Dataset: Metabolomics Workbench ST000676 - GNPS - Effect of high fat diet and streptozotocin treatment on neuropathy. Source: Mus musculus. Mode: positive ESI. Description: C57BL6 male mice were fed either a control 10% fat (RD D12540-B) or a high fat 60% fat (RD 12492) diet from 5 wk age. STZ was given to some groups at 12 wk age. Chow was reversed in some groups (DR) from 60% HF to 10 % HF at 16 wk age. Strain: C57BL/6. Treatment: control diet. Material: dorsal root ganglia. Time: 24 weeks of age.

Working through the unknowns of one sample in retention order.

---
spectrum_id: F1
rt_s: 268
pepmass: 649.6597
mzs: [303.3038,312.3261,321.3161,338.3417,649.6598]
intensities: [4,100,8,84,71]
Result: Ion formula probably C42H85N2O2+. Confidence 0.62.
Peaks:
- m/z 312.3261 C20H42NO+
- m/z 321.3161 C22H41O+
- m/z 338.3417 C22H44NO+
- m/z 649.6598 C42H85N2O2+ (precursor)

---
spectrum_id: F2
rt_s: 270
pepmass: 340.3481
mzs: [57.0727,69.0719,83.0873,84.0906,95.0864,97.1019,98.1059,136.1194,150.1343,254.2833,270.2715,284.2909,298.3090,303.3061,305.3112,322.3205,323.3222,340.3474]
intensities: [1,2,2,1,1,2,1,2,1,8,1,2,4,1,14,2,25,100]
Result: Precursor loses NH3 to 323.3222, H2O + NH3 to 305.3112. Low-mass fragments fit 97.1019 C7H13+. No formula scored well. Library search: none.

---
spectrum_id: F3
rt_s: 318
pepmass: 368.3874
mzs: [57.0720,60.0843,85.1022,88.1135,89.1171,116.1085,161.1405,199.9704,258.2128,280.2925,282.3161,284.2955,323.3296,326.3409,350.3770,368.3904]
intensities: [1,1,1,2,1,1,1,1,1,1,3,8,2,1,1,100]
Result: Ion formula probably C24H50NO+. Confidence 0.81.
Peaks:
- m/z 282.3161 C19H40N+ loss of C5H10O
- m/z 284.2955 C18H38NO+ loss of C6H12
- m/z 323.3296 C22H43O+ loss of C2H7N
- m/z 326.3409 C21H44NO+ loss of C3H6
- m/z 350.3770 C24H48N+ loss of H2O
- m/z 368.3904 C24H50NO+ (precursor)

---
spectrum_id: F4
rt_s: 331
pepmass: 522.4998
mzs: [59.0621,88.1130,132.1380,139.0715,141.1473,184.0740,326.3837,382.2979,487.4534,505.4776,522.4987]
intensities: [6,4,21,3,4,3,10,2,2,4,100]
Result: Low-mass fragments fit 132.1380 C7H18NO+, 88.1130 C5H14N+. No formula scored well. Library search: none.

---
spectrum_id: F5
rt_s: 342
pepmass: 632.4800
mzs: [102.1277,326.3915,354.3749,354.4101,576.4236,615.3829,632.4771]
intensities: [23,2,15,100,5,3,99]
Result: Low-mass fragments fit 102.1277 C6H16N+. Tentative formulas, best first: C45H62NO+ (80% of fragment height). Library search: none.

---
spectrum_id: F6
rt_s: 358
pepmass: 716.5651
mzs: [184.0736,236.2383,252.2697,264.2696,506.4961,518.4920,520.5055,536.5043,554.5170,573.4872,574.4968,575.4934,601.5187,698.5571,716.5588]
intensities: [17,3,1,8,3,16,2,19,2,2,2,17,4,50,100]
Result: Precursor loses H2O to 698.5571, C6H12O6 to 536.5043. No formula scored well. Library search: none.

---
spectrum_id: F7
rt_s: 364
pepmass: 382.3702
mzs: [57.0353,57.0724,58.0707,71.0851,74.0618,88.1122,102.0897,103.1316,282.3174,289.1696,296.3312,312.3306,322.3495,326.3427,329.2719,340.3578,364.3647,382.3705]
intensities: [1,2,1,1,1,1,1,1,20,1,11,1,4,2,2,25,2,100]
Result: Ion formula probably C24H48NO2+. A better scan would help confirm this. Confidence 0.72.
Peaks:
- m/z 71.0851 C5H11+
- m/z 296.3312 C20H42N+ loss of C4H6O2
- m/z 326.3427 C21H44NO+ loss of C3H4O
- m/z 340.3578 C22H46NO+ loss of C2H2O
- m/z 382.3705 C24H48NO2+ (precursor)

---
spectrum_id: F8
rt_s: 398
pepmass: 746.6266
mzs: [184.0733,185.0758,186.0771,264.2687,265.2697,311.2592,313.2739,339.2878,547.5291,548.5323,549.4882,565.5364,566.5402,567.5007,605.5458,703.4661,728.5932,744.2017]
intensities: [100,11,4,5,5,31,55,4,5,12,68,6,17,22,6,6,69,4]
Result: Ion formula probably C42H86N2O6P+. The selected precursor is its M+1 isotope peak. Confidence 0.51.

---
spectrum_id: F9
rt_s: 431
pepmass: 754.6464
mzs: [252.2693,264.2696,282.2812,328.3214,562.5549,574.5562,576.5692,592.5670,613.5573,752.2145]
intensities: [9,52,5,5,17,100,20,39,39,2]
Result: Tentative formulas, best first: C45H89NO5P+ (93% of fragment height). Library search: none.

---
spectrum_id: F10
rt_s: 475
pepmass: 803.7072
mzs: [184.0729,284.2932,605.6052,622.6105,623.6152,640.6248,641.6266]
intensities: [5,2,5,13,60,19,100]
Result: Likely the lipid HexCer 40:0;O2 (C46H91NO8, [M+NH4]+). Confidence 0.83.
Peaks:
- m/z 622.6105 C40H80NO3+
- m/z 623.6152 C44H79O+
- m/z 640.6248 C40H82NO4+
- m/z 641.6266 C44H81O2+

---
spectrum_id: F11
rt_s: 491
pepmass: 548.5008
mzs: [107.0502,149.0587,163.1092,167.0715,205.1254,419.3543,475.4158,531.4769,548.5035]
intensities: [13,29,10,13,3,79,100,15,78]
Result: [M+NH4]+ of C35H62O3; a weak lead is Irganox 1076, CCCCCCCCCCCCCCCCCCOC(=O)CCc1cc(C(C)(C)C)c(O)c(C(C)(C)C)c1 or something close to it. A better scan would help confirm this. Confidence 0.65.
Structure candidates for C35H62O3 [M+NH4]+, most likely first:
- Irganox 1076, CCCCCCCCCCCCCCCCCCOC(=O)CCc1cc(C(C)(C)C)c(O)c(C(C)(C)C)c1 0.65
- something else 0.35
Peaks:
- m/z 419.3543 C27H47O3+
- m/z 475.4158 C31H55O3+ loss of C4H11N
- m/z 531.4769 C35H63O3+ loss of NH3
- m/z 548.5035 C35H66NO3+ (precursor)

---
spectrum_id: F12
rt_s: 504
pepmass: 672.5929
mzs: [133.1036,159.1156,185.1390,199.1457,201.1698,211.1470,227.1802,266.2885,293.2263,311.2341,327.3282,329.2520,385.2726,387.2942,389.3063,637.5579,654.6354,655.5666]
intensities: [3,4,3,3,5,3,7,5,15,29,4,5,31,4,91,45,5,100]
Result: Ion formula probably C43H78NO4+.
Peaks:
- m/z 227.1802 C17H23+
- m/z 293.2263 C22H29+
- m/z 389.3063 C25H41O3+
- m/z 637.5579 C43H73O3+ loss of H2O + NH3
- m/z 655.5666 C43H75O4+ loss of NH3

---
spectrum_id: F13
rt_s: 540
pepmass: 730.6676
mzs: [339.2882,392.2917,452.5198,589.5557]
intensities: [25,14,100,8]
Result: Tentative formulas, best first: C47H88NO4+ (86% of fragment height). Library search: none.

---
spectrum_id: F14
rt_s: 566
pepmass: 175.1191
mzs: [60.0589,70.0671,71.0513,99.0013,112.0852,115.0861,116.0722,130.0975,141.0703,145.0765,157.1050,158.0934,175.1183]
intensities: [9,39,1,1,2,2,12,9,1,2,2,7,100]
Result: Ion formula probably C6H15N4O2+. A better scan would help confirm this.

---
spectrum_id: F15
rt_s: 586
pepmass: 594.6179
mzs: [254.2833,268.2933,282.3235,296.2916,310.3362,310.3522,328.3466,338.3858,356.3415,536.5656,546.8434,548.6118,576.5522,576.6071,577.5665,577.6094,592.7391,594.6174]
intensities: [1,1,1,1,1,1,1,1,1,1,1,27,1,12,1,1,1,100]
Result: Precursor loses H2O to 576.6071, CH2O2 to 548.6118. Tentative formulas, best first: C39H80NO2+ (43% of fragment height). Top candidate: [M+H]+ of C39H79NO2. Under C39H80NO2+: peaks explained: 576.6071 C39H78NO+, 548.6118 C38H78N+, 254.2833 C17H36N+. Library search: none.
